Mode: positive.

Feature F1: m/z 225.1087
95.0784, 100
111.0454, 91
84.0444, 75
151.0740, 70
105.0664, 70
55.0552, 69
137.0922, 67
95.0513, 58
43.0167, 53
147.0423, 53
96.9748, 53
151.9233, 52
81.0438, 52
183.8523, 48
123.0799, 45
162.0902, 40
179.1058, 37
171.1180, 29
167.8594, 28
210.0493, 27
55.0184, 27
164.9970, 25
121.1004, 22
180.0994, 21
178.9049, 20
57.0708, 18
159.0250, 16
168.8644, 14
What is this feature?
No confident formula. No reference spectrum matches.

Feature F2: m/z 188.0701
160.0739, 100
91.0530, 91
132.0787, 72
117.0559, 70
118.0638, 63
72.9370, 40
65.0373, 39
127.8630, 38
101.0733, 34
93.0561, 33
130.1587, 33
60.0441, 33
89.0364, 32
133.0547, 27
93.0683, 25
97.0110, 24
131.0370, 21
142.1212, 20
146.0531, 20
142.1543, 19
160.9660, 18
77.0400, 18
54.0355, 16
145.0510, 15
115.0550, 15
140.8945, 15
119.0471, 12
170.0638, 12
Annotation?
Tentative composition C11H10NO2+.

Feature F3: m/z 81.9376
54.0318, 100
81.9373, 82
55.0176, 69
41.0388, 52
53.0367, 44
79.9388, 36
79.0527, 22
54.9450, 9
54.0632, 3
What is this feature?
No confident formula. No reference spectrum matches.

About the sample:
Organism or sample type: Homo sapiens
MS platform: 6545 Q-TOF LC/MS
Dataset: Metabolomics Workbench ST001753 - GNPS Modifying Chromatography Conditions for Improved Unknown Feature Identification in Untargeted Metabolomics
Keywords: GNPS
Accession: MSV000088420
